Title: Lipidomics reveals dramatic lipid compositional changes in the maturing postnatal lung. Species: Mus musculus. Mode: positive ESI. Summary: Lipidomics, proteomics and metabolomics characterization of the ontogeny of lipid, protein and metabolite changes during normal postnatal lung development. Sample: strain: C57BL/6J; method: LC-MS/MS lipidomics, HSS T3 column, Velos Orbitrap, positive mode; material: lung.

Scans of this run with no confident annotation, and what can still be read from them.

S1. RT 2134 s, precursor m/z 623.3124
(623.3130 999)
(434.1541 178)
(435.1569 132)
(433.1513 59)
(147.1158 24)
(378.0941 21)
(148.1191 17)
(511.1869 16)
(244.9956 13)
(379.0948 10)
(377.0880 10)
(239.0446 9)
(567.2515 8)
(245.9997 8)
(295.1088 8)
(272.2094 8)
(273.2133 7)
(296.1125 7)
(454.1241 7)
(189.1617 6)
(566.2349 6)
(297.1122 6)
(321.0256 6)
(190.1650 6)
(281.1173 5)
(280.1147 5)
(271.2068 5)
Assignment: Ion formula probably C33H51O7P2+. The selected precursor is its M+2 isotope peak.

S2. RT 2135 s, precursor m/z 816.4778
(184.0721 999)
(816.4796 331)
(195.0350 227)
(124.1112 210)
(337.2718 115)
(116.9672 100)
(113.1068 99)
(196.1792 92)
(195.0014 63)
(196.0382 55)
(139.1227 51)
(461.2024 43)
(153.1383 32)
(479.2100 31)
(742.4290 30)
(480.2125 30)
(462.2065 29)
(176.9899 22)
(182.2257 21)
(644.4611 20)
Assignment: By mass alone: 139.1227 C8H15N2+, 124.1112 C8H14N+, 113.1068 C6H13N2+.

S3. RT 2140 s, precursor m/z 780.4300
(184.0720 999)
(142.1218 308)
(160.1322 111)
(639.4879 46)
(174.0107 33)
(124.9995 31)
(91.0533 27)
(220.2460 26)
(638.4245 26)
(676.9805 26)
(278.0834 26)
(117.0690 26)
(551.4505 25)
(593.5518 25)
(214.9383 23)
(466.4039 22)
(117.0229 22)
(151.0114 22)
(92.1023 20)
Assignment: By mass alone: 160.1322 C8H18NO2+, 142.1218 C8H16NO+.

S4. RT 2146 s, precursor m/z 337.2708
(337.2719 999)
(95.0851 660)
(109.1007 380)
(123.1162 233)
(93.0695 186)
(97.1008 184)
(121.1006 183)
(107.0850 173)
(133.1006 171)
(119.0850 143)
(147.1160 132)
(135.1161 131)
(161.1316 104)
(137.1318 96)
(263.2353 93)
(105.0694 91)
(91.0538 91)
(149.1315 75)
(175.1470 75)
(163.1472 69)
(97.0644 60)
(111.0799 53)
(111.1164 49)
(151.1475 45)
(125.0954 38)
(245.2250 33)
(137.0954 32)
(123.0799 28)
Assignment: Likely the lipid MG 18:2 (C21H38O4, [M+H-H2O]+). Estimated probability 0.72.

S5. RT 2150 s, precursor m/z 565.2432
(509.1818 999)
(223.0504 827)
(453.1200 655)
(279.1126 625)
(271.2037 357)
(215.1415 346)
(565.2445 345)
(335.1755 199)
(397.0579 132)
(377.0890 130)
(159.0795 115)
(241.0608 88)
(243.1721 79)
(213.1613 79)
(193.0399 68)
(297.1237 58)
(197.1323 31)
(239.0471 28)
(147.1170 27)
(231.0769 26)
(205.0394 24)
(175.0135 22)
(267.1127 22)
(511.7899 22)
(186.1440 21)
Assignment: Mass differences fit C4H8 to 509.1818. Ion formula probably C29H43O7P2+. Estimated probability 0.58.

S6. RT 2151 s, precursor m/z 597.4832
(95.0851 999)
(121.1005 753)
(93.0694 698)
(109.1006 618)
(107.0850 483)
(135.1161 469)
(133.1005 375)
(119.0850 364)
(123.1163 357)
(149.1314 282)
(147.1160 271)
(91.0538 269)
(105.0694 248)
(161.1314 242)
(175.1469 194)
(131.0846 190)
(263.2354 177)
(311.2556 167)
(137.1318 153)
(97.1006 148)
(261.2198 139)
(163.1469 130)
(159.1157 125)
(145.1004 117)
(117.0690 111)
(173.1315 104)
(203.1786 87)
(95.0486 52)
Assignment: Ion formula probably C39H65O4+.

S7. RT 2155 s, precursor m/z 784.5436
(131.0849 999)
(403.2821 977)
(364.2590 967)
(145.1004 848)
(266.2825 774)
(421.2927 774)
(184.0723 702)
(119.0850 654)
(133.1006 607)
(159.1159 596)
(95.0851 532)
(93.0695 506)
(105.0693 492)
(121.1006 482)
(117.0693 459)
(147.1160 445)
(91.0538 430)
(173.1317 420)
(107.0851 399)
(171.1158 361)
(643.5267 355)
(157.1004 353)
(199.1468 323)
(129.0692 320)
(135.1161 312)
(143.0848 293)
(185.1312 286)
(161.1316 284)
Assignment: Mass differences fit C2H8NO4P to 643.5267. By mass alone: 159.1159 C12H15+, 145.1004 C11H13+, 133.1006 C10H13+, 131.0849 C10H11+, 119.0850 C9H11+, 105.0693 C8H9+, 95.0851 C7H11+, 93.0695 C7H9+.

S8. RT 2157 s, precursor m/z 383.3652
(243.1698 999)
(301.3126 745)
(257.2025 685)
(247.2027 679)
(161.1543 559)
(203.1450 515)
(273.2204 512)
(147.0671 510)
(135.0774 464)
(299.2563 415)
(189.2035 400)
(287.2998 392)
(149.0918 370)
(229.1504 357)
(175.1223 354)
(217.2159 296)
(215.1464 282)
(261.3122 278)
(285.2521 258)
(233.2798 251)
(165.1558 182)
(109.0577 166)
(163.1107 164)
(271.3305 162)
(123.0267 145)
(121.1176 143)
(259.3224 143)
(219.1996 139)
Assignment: The ion is C28H47+. This scan alone may not settle the call. Some main peaks are unassigned, so the spectrum may be mixed.

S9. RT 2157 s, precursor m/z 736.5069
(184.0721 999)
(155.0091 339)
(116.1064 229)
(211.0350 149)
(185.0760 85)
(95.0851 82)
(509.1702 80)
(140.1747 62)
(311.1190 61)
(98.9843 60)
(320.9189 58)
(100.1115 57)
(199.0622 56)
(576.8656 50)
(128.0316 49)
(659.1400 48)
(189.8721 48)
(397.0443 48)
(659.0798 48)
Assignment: Ion C38H75NO10P+, likely [M+H]+ of C38H74NO10P; structure open. Estimated probability 0.71.

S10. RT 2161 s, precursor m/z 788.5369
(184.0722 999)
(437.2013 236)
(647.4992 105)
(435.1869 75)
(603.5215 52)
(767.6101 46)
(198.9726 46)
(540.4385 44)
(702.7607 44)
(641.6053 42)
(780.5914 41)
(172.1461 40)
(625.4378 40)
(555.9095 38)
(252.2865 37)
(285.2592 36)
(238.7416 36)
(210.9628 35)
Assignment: Tentatively the lipid PS 36:2 (C42H78NO10P, [M+H]+). Estimated probability 0.57.

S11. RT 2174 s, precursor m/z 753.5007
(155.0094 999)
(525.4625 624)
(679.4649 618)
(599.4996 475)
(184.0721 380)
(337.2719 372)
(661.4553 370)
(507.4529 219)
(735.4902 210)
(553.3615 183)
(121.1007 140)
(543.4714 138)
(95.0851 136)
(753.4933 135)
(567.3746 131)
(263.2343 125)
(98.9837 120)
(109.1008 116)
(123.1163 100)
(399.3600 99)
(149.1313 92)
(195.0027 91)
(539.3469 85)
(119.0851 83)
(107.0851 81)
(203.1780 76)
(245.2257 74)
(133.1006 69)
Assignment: Mass differences fit H2O to 735.4902. By mass alone: 149.1313 C11H17+, 133.1006 C10H13+, 123.1163 C9H15+, 121.1007 C9H13+, 119.0851 C9H11+, 109.1008 C8H13+, 107.0851 C8H11+, 95.0851 C7H11+.

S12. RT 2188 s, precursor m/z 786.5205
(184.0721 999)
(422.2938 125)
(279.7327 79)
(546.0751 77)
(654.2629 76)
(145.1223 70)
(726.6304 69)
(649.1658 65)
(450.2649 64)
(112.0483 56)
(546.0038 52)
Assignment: Ion formula probably C42H77NO10P+. Class: Glycerophospholipids. Estimated probability 0.83.

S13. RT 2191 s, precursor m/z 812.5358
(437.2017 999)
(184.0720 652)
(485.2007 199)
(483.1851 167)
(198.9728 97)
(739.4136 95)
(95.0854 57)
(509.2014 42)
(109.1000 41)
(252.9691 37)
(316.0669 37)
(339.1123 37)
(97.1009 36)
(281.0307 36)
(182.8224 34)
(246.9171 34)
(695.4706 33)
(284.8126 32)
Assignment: Likely the lipid PS 38:4 (C44H78NO10P, [M+H]+). Estimated probability 0.71.

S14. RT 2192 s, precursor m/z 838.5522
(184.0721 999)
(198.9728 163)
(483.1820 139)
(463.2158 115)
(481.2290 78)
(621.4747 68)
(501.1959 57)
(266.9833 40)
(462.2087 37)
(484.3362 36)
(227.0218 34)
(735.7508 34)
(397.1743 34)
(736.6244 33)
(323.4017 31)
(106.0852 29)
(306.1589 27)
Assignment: Ion formula probably C46H81NO10P+. Class: Glycerophospholipids. Estimated probability 0.76.

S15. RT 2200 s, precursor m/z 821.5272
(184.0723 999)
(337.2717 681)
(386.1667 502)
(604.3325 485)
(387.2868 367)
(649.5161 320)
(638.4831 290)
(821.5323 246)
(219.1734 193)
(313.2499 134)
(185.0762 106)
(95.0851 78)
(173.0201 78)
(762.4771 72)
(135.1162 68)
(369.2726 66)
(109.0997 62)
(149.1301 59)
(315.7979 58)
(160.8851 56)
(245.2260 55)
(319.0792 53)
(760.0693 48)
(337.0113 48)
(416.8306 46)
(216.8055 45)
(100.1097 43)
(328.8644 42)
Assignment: By mass alone: 135.1162 C10H15+, 95.0851 C7H11+.

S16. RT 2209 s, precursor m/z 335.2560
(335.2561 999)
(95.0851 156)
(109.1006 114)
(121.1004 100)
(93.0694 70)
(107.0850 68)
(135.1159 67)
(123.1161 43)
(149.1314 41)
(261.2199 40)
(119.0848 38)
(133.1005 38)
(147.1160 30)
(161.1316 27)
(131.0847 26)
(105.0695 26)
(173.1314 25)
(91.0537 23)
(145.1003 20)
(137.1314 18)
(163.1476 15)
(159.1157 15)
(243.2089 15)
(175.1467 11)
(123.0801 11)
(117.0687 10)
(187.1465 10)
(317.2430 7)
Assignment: Ion formula probably C21H35O3+. This spectrum alone may not be enough to confirm it. Estimated probability 0.63.

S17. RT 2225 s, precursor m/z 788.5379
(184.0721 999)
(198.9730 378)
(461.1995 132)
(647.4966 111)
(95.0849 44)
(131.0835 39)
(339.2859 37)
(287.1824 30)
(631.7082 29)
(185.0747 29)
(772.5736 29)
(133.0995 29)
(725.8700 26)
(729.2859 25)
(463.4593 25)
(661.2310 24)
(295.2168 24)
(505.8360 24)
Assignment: Ion C42H79NO10P+, likely [M+H]+ of C42H78NO10P; structure open. Class: Glycerophospholipids. Estimated probability 0.82.

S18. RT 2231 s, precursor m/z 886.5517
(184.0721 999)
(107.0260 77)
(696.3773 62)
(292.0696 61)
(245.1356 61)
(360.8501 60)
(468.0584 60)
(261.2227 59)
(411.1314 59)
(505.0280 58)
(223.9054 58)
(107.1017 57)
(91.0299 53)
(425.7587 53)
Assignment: Ion formula probably C50H81NO10P+. Estimated probability 0.52.

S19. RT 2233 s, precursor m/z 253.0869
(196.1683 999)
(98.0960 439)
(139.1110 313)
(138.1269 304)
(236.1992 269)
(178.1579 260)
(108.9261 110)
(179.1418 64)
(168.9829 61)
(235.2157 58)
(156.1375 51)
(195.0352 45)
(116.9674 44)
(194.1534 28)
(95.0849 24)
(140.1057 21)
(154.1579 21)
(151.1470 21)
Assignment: By mass alone: 139.1110 C9H15O+.
